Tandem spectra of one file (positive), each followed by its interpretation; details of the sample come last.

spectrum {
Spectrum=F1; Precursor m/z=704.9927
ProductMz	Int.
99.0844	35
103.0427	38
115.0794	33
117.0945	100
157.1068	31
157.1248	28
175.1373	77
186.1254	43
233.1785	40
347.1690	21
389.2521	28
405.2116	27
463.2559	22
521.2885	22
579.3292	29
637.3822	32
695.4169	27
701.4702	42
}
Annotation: Tentative formulas, best first: C19H22BrF3KN4O14+ (41% of fragment height). tR 492 s.

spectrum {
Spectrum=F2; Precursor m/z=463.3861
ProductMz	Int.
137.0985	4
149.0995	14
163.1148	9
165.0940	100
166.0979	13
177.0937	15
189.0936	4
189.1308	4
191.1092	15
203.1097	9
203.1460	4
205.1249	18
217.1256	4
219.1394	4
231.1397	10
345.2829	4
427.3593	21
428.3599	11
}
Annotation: Ion C29H51O4+, likely [M+H]+ of C29H50O4; structure open. Much of the strong signal is not assigned to this ion. tR 502 s.

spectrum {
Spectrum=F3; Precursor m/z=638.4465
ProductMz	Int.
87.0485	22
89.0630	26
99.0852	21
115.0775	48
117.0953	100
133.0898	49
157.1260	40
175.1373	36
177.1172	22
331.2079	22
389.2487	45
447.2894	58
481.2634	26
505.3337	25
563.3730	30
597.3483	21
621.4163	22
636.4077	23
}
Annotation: No confident match or formula. tR 529 s.

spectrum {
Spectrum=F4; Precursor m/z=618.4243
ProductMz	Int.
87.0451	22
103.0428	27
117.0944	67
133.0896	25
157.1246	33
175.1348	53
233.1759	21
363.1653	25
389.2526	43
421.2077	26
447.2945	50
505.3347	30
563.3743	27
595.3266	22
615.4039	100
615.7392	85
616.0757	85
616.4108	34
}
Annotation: Not annotated. tR 540 s.

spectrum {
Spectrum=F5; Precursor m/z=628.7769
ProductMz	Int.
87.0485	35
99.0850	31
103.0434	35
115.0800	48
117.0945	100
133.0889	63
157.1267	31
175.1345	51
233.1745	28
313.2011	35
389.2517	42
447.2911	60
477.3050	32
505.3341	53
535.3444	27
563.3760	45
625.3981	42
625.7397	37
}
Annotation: Reads as siloxane background ion. This scan alone may not settle the call. Confidence 0.93. tR 541 s.

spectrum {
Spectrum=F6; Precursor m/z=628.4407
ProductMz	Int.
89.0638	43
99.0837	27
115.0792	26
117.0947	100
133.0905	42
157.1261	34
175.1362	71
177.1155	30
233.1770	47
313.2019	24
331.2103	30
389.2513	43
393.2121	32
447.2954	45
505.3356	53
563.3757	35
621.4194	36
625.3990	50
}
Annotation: Reads as siloxane background ion. This scan alone may not settle the call. Confidence 0.93. tR 542 s.

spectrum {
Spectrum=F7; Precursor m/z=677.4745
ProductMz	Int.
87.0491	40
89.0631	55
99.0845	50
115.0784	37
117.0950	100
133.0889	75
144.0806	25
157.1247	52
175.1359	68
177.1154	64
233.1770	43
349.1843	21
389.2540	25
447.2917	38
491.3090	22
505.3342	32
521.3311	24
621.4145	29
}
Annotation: Precursor loses C4H8 to 621.4145. tR 549 s.

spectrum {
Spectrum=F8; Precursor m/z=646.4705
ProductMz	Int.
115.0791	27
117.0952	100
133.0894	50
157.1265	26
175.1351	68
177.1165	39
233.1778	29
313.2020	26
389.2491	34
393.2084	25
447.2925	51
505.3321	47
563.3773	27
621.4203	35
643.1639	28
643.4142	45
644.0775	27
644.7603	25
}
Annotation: Tentative composition C31H68NO12+. This spectrum alone may not be enough to confirm it. Much of the strong signal is not assigned to this ion. tR 553 s.

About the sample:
Organism: Mus musculus
Instrument: impact
Run details: time: day 10 post-infection; extract: 50% methanol; treatment: Trypanosoma cruzi infection (CL+Luc); health: Chagas disease (infected); latitude and longitude as deposited: 32.84 N, 117.26 W; method: LC-MS C18 positive ESI, maXis Impact; material: feces; infection phase: post
